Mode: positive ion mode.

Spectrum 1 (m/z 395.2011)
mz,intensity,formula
86.0962,100,C5H12N+
74.0597,94,C3H8NO+
69.0342,70,C4H5O+
70.0650,59,C4H8N+
99.0433,47,C5H7O2+
97.0287,45,C5H5O2+
132.1019,38,C6H14NO2+
110.0603,38,C6H8NO+
156.0649,36,C7H10NO3+
140.0716,28,
58.0644,27,C3H8N+
120.0442,26,C7H6NO+
86.0585,25,
124.0754,22,C7H10NO+
74.0231,22,C2H4NO2+
112.0761,22,C6H10NO+
83.0499,22,C5H7O+
109.1008,21,C8H13+
221.0925,21,
124.0378,20,
73.0274,19,C3H5O2+
184.0613,17,
96.0442,17,C5H6NO+
244.0616,17,
44.0488,17,C2H6N+
43.0180,17,C2H3O+
98.0596,17,C5H8NO+
102.0174,16,C3H4NO3+
Annotation: C16H31N2O9+; most likely C16H30N2O9 as [M+H]+. No structure assigned. This scan alone may not settle the call. Estimated probability 0.90. It comes off at 1.6 min.

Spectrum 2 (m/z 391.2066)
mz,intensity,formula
391.2051,100,C17H31N2O8+ (precursor)
355.1862,86,C17H27N2O6+ (2 H2O lost)
373.1962,82,C17H29N2O7+ (H2O lost)
186.2218,13,C12H28N+
229.1551,8,C11H21N2O3+
275.0689,3,
373.1571,3,
70.0648,3,
374.2008,3,
248.1536,2,
196.0962,2,
247.1276,2,
241.1550,2,
356.1923,2,
369.1635,2,
232.1171,2,
83.0713,2,
382.9901,2,
253.1073,2,
117.0525,2,
307.1679,1,
259.0472,1,
210.1123,1,
369.1834,1,
373.9201,1,
193.0976,1,
152.0703,1,
325.1391,1,
Annotation: C17H31N2O8+; most likely C17H30N2O8 as [M+H]+. No structure assigned. Estimated probability 0.74. It comes off at 1.7 min.

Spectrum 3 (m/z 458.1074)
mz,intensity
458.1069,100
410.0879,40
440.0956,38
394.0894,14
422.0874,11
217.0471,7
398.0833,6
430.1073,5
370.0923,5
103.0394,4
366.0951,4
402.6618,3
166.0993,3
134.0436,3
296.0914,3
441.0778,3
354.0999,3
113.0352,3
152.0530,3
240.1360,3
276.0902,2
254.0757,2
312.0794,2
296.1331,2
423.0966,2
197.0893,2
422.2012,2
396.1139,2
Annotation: Neutral losses: H2O to 440.0956, 2 H2O to 422.0874, CH2O2 + H2O to 394.0894. By mass alone: 103.0394 C4H7O3+. Tentative formulas, best first: C14H24N3O12S+, score 0.11. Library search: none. It comes off at 1.6 min.

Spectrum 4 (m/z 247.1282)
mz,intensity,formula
86.0965,100,C5H12N+
74.0233,32,C2H4NO2+
70.0287,25,C3H4NO+
132.1022,11,C6H14NO2+
155.1161,9,
44.0489,8,C2H6N+
201.1229,5,C9H17N2O3+ (CH2O2 lost)
46.0275,5,
43.0181,3,
138.0914,3,
88.0398,3,
130.0876,2,
83.0582,2,
124.0378,1,
142.0876,1,
95.0844,1,
69.0703,1,
60.0435,1,
200.0410,1,
Annotation: Tentatively beta-Aspartylleucine, CC(C)CC(NC(=O)CC(N)C(=O)O)C(=O)O or a related isomer (C10H18N2O5, [M+H]+). Estimated probability 0.50. It comes off at 1.7 min.
Ranked candidates for C10H18N2O5 [M+H]+: beta-Aspartylleucine, CC(C)CC(NC(=O)CC(N)C(=O)O)C(=O)O 0.50; not listed 0.50

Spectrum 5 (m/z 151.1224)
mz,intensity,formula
41.0378,100,C3H5+
43.0543,70,C3H7+
79.0170,31,
56.0499,28,C3H6N+ (C6H9N lost)
54.0318,27,
79.9382,24,
67.0416,22,
80.0369,21,C4H4N2+•
81.0421,19,
80.0464,18,
118.0654,17,
58.0641,13,C3H8N+ (C6H7N lost)
54.0469,12,
107.0634,7,
58.0729,3,
Annotation: Ion formula probably C9H15N2+. Estimated probability 0.61. It comes off at 1.7 min.

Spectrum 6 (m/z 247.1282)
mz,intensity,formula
86.0966,100,C5H12N+
74.0236,27,C2H4NO2+
70.0287,24,C3H4NO+
44.0491,8,C2H6N+
46.0283,7,CH4NO+
155.1191,6,
132.1019,6,C6H14NO2+
112.1136,5,
201.1230,5,C9H17N2O3+ (CH2O2 lost)
138.0910,4,
58.0651,3,
88.0381,2,
43.0175,2,
96.0798,2,
158.0566,2,
151.0874,2,
61.0278,1,
108.9742,1,
57.0712,1,
174.1109,1,
Annotation: Tentatively beta-Aspartylleucine, CC(C)CC(NC(=O)CC(N)C(=O)O)C(=O)O or a related isomer (C10H18N2O5, [M+H]+). Estimated probability 0.50. It comes off at 1.7 min.
Ranked candidates for C10H18N2O5 [M+H]+: beta-Aspartylleucine, CC(C)CC(NC(=O)CC(N)C(=O)O)C(=O)O 0.50; not listed 0.50

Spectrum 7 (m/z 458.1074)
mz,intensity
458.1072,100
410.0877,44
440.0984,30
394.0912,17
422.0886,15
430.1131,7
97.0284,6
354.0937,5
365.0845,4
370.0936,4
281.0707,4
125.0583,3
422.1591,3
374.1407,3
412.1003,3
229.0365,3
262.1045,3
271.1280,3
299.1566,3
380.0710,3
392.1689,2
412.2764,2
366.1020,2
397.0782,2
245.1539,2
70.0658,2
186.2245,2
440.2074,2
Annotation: Neutral losses: H2O to 440.0984, CO to 430.1131, 2 H2O to 422.0886, CH2O2 + H2O to 394.0912. Tentative formulas, best first: C17H25NNaO10S+, score 0.42. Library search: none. It comes off at 1.6 min.

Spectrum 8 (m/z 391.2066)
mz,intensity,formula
70.0651,100,C4H8N+
81.0328,78,C5H5O+
214.1068,71,C10H16NO4+
112.0768,51,
152.0706,43,C8H10NO2+
196.0959,36,C10H14NO3+
84.0806,32,C5H10N+
86.0964,31,C5H12N+
154.0849,30,C8H12NO2+
142.0839,27,
96.0438,25,C5H6NO+
110.0591,20,C6H8NO+
43.0544,18,C3H7+
72.0808,18,C4H10N+
178.0866,17,C10H12NO2+
130.1583,16,C8H20N+
100.0751,15,C5H10NO+
114.0541,15,C5H8NO2+
76.0408,14,
69.0338,14,C4H5O+
68.0497,13,C4H6N+
186.2238,12,
153.1402,12,
97.0286,11,C5H5O2+
98.0966,11,C6H12N+
134.0592,10,C8H8NO+
146.0609,10,
120.0779,10,
Annotation: C17H31N2O8+; most likely C17H30N2O8 as [M+H]+. No structure assigned. Class: Carboxylic acids and derivatives. This scan alone may not settle the call. Estimated probability 0.91. It comes off at 1.6 min.
Ranked candidates for C17H30N2O8 [M+H]+: CC(C)CC(NC(=O)C1CCCN1CC(=O)C(O)C(O)C(O)CO)C(=O)O (in silico) 0.10; not listed 0.90

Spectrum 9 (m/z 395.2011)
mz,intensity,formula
311.1606,100,C15H23N2O5+ (CH8O4 lost)
359.1813,28,C16H27N2O7+ (2 H2O lost)
128.1060,28,C7H14NO+
341.1674,28,
132.1010,26,C6H14NO2+
297.1456,25,C14H21N2O5+ (C2H10O4 lost)
166.0861,25,C9H12NO2+
58.0650,24,C3H8N+
74.0595,22,C3H8NO+
140.0720,18,
275.1605,18,C12H23N2O5+
188.1160,17,
145.0318,17,
286.1310,17,
165.1117,17,C7H17O4+
179.1199,17,
98.0595,16,C5H8NO+
377.1940,16,
70.0633,14,
236.1096,14,
69.0342,14,C4H5O+
158.1174,14,C8H16NO2+
93.0730,13,
86.0967,13,C5H12N+
229.0155,13,
84.0439,13,C4H6NO+
299.1575,13,
221.0474,13,
Annotation: C16H31N2O9+; most likely C16H30N2O9 as [M+H]+. No structure assigned. This scan alone may not settle the call. Estimated probability 0.90. It comes off at 1.7 min.

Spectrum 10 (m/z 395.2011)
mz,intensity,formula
56.0495,100,C3H6N+
86.0973,93,C5H12N+
81.0332,61,C5H5O+
58.0651,59,C3H8N+
96.0438,53,C5H6NO+
138.0541,49,C7H8NO2+
98.0594,47,C5H8NO+
45.0334,45,C2H5O+
74.0602,44,C3H8NO+
112.0369,44,
79.0540,39,C6H7+
97.0287,38,C5H5O2+
55.0169,36,C3H3O+
139.0635,35,C7H9NO2+•
96.0780,33,
84.0465,32,
340.0713,31,
43.0177,31,C2H3O+
113.1077,31,C6H13N2+
57.0582,28,
100.0375,27,
136.0374,27,
108.0777,27,
163.0841,26,
84.0818,25,
132.1020,24,C6H14NO2+
73.0297,24,
69.0690,22,C5H9+
Annotation: C16H31N2O9+; most likely C16H30N2O9 as [M+H]+. No structure assigned. This scan alone may not settle the call. Estimated probability 0.90. It comes off at 1.7 min.

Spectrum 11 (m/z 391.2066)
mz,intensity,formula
70.0652,100,C4H8N+
214.1068,69,C10H16NO4+
196.0965,37,C10H14NO3+
84.0799,29,C5H10N+
152.0705,27,C8H10NO2+
124.0760,20,C7H10NO+
112.0765,20,C6H10NO+
81.0329,18,C5H5O+
212.1271,17,C11H18NO3+
168.1011,16,C9H14NO2+
83.0489,14,C5H7O+
86.0969,14,C5H12N+
97.0284,14,C5H5O2+
142.0869,13,C7H12NO2+
57.0713,13,
355.1867,13,C17H27N2O6+ (2 H2O lost)
181.1334,12,C10H17N2O+
134.0595,12,C8H8NO+
108.0454,11,
153.1415,10,
232.1171,10,C10H18NO5+
154.0862,10,C8H12NO2+
80.0480,9,
98.0596,9,C5H8NO+
88.0387,9,C3H6NO2+
72.0822,8,
96.0810,8,C6H10N+
178.0882,8,
Annotation: C17H31N2O8+; most likely C17H30N2O8 as [M+H]+. No structure assigned. This scan alone may not settle the call. Estimated probability 0.90. It comes off at 1.7 min.
Ranked candidates for C17H30N2O8 [M+H]+: CC(C)CC(NC(=O)C1CCCN1CC(=O)C(O)C(O)C(O)CO)C(=O)O (in silico) 0.10; not listed 0.90

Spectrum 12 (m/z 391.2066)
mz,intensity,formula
70.0650,100,C4H8N+
214.1053,93,
196.0967,88,C10H14NO3+
166.0856,44,C9H12NO2+
164.1068,32,C10H14NO+
85.0290,32,C4H5O2+
81.0330,30,C5H5O+
142.0865,27,C7H12NO2+
86.0962,27,C5H12N+
130.1570,24,
73.0274,23,C3H5O2+
186.2245,22,
113.0713,21,C5H9N2O+
252.1023,18,
191.0809,18,C10H11N2O2+
152.0703,18,C8H10NO2+
178.0863,17,C10H12NO2+
355.1863,17,C17H27N2O6+ (2 H2O lost)
135.0658,16,C5H11O4+
108.0454,16,
111.0441,15,C6H7O2+
81.0452,15,C4H5N2+
83.0677,14,
97.0262,13,
158.0697,13,
84.0818,12,
153.1377,12,C9H17N2+
113.0232,12,C5H5O3+
Annotation: C17H31N2O8+; most likely C17H30N2O8 as [M+H]+. No structure assigned. Class: Carboxylic acids and derivatives. This scan alone may not settle the call. Estimated probability 0.91. It comes off at 1.6 min.
Ranked candidates for C17H30N2O8 [M+H]+: CC(C)CC(NC(=O)C1CCCN1CC(=O)C(O)C(O)C(O)CO)C(=O)O (in silico) 0.10; not listed 0.90

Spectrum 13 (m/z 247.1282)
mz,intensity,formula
86.0967,100,C5H12N+
74.0232,24,C2H4NO2+
70.0285,16,C3H4NO+
46.0291,13,CH4NO+
132.1019,6,C6H14NO2+
155.1201,6,
44.0488,5,C2H6N+
201.1219,4,C9H17N2O3+ (CH2O2 lost)
88.0382,4,C3H6NO2+
184.0381,3,
69.0688,2,
109.0758,2,
83.0614,2,
101.0249,2,
147.0407,2,
116.0339,1,
142.0834,1,
74.0588,1,
Annotation: Tentatively beta-Aspartylleucine, CC(C)CC(NC(=O)CC(N)C(=O)O)C(=O)O or a related isomer (C10H18N2O5, [M+H]+). Estimated probability 0.50. It comes off at 1.6 min.
Ranked candidates for C10H18N2O5 [M+H]+: beta-Aspartylleucine, CC(C)CC(NC(=O)CC(N)C(=O)O)C(=O)O 0.50; not listed 0.50

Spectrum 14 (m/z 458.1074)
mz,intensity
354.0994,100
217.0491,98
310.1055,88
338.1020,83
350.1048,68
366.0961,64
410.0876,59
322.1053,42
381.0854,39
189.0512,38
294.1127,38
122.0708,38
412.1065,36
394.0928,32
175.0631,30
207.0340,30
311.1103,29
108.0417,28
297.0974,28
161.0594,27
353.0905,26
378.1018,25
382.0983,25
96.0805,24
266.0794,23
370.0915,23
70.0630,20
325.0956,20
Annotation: Neutral losses: CH2O2 + H2O to 394.0928. By mass alone: 96.0805 C6H10N+. No confident formula. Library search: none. It comes off at 1.6 min.

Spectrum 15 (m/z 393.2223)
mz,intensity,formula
393.2225,100,C17H33N2O8+ (precursor)
357.2021,86,C17H29N2O6+ (2 H2O lost)
309.1803,69,C16H25N2O4+ (CH8O4 lost)
375.2117,52,C17H31N2O7+ (H2O lost)
231.1703,15,C11H23N2O3+
339.1915,12,C17H27N2O5+ (3 H2O lost)
196.0958,10,C10H14NO3+
303.0676,7,
375.1765,6,
321.6833,5,
347.1883,3,
377.1080,3,
375.0836,3,
297.0074,3,
384.1790,3,
321.1752,3,
230.1415,3,
357.1628,3,
70.0632,3,
248.1501,3,
375.1108,3,
263.1743,3,
315.1706,3,
311.1950,3,
236.0896,2,
116.0675,2,
391.4505,2,
86.0968,2,
Annotation: C17H33N2O8+; most likely C17H32N2O8 as [M+H]+. No structure assigned. Estimated probability 0.90. It comes off at 1.7 min.

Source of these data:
Sample origin: Penicillium atrosanguineum
MS platform: 6545 Q-TOF LC/MS
Preparation in this study: Fungal culture extracts analysed by LC-MS on an Agilent 6545 Q-TOF.
Project: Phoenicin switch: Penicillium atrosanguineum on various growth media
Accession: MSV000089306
